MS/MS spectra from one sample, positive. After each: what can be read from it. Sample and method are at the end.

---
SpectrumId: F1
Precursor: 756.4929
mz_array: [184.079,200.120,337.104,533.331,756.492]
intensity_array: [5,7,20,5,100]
Tentative composition C40H70NO12+. This scan alone may not settle the call. tR 10.3 min.

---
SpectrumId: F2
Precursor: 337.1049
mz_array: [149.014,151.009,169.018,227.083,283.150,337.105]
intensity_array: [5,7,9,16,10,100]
Composition C18H18NaO5+; not identified further. This ion alone may not settle the call. tR 7.5 min.

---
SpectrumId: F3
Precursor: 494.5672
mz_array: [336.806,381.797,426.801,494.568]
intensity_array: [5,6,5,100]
Likely inorganic or metal-containing ion. Estimated probability 0.80. tR 10.2 min.

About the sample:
Source given for the study: food fermentation metagenome
Acquired on: maXis
Preparation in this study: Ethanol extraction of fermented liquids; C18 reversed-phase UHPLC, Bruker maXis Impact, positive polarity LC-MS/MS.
Extract: ethanol
Method: C18 RP-UHPLC, positive mode, maXis Impact
Project: GFOP - Food - Plate3 fermentedLQ
